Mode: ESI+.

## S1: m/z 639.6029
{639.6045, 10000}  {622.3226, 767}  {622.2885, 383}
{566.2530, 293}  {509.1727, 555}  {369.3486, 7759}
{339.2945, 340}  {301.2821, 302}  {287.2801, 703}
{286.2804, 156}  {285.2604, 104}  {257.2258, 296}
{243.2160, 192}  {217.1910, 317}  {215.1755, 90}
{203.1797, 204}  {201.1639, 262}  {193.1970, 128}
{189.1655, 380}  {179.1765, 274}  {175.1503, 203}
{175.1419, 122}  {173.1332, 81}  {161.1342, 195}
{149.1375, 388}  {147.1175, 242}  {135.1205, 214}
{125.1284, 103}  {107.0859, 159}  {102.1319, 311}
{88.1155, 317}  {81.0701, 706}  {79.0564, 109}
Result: Best ion formula, uncertain: C44H79O2+. Elutes at 11.1 min.

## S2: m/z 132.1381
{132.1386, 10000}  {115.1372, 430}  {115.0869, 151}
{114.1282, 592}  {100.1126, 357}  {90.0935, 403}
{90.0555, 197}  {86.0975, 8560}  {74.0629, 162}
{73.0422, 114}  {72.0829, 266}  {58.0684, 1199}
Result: Best ion formula, uncertain: C7H18NO+. The call may need more than this one scan. Elutes at 11.1 min.

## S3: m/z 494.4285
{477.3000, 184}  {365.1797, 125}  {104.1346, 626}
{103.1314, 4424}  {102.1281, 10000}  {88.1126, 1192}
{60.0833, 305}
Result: Low-mass fragments fit 102.1281 C6H16N+, 88.1126 C5H14N+. Elutes at 17.2 min.

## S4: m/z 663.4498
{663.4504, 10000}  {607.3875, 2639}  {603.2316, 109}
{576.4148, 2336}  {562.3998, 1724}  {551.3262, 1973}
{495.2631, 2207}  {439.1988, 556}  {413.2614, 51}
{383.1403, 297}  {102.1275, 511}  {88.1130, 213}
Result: Best ion formula, uncertain: C42H64O4P+. The call may need more than this one scan. Elutes at 17.3 min.

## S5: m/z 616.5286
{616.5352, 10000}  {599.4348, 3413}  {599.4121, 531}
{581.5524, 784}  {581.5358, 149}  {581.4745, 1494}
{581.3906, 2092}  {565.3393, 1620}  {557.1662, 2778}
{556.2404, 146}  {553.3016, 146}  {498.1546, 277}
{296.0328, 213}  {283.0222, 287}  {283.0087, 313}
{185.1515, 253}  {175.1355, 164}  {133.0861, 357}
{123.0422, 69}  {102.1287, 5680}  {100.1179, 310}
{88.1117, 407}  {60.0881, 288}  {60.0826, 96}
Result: Low-mass fragments fit 133.0861 C6H13O3+, 88.1117 C5H14N+. Elutes at 11.2 min.

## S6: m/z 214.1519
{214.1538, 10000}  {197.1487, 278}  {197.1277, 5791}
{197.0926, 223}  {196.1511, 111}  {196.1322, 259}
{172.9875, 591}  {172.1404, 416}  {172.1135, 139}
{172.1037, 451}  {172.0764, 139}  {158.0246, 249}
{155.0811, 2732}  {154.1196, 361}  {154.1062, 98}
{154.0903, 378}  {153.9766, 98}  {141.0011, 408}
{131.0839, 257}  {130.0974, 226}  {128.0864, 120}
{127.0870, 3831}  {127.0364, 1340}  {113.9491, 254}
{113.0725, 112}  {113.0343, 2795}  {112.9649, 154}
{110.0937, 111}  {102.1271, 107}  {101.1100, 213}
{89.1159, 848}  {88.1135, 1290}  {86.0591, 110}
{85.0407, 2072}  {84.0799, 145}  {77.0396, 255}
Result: Not annotated. Elutes at 16.1 min.

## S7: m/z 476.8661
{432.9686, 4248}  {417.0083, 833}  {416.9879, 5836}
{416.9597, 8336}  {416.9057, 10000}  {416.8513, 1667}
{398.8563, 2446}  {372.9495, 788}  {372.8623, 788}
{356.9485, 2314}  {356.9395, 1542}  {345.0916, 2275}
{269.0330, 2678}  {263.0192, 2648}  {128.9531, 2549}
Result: Likely inorganic or metal-containing ion. Estimated probability 0.65. Elutes at 17.5 min.

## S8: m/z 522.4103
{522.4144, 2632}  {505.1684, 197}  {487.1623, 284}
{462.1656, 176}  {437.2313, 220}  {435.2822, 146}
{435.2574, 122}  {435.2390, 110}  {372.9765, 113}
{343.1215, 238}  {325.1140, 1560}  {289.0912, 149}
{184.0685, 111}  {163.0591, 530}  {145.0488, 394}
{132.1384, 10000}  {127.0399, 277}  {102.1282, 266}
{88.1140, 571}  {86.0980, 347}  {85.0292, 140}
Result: Ranked ion formulas (unconfirmed): C31H56NO5+ (40% of fragment height). Low-mass fragments fit 132.1384 C7H18NO+. Elutes at 14.5 min.

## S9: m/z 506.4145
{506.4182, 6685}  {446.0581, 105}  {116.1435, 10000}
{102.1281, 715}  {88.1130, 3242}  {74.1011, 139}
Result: Low-mass fragments fit 116.1435 C7H18N+, 102.1281 C6H16N+. Elutes at 13.5 min.

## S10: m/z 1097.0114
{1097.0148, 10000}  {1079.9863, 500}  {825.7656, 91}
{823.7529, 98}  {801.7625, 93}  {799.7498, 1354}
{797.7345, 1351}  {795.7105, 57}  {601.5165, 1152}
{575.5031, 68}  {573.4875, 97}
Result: Ion formula C71H134NO6+; adduct and structure open. Elutes at 12.3 min.

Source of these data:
Organism or sample type: Rattus norvegicus
Sex: Female
Method: RP LC-QTOF
Time: 106 week of age
Material: plasma
Treatment: untrained control
Strain: high responder to training (HRT)
Title: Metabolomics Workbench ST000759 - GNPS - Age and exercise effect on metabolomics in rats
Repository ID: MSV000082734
